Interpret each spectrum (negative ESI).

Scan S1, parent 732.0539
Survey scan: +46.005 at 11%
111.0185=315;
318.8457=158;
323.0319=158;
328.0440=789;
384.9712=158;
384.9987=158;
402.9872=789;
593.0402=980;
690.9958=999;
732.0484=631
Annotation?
Best ion formula, uncertain: C18H29N3O22P3-. Another ion of the same compound would help confirm this. It comes off at 8.1 min.

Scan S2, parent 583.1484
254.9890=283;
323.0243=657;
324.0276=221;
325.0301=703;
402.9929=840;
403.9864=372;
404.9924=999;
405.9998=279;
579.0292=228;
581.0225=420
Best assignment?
No confident match or formula. The spectrum may be mixed. It comes off at 8.0 min.

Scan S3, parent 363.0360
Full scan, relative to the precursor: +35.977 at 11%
78.9595=999 O3P-;
96.9737=392;
108.0276=74;
128.0383=74;
150.9855=74;
151.0235=371;
166.9736=149;
211.0068=371;
265.1448=297;
265.1563=149
Annotation?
Composition C10H12N4O9P-; not identified further. Class: Purine nucleotides. A better scan would help confirm this. (p = 0.96). It comes off at 8.1 min.

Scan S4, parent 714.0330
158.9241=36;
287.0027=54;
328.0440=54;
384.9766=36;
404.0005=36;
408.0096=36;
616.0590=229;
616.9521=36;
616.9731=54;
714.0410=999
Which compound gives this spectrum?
Losses from the precursor: H3PO4 to 616.0590. The spectrum may be mixed. It comes off at 8.0 min.

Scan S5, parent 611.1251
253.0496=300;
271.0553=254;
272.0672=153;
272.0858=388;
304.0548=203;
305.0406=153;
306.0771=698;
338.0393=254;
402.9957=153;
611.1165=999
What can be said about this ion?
Candidate ion formulas, none certain: C20H28N4O16P- (96% of fragment height). It comes off at 8.0 min.

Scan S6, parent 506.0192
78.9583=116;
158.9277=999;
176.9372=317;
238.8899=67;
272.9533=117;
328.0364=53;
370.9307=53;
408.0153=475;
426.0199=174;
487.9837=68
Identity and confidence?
Reads as inorganic or metal-containing ion. (p = 0.80). It comes off at 8.0 min.

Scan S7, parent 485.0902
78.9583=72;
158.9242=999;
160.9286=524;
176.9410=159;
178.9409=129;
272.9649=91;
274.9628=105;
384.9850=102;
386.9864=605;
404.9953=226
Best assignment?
Reads as inorganic or metal-containing ion. (p = 0.65) The spectrum may be mixed. It comes off at 8.1 min.

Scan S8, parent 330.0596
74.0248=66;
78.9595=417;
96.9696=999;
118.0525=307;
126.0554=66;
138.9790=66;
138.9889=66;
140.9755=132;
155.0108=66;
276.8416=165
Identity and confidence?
Reads as inorganic or metal-containing ion. (p = 0.80). It comes off at 8.1 min.

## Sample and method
Organism or sample type: Homo sapiens
MS platform: ABI Sciex 6600 TripleTOF
Sample metadata: material: Cultured cells; genotype: circLARP2 knockout; strain: PLC/PRF/5 (PLC) hepatocellular carcinoma cell line; chromatography: HILIC; ACQUITY UPLC BEH Amide (100 x 2.1mm,1.7um)
Study: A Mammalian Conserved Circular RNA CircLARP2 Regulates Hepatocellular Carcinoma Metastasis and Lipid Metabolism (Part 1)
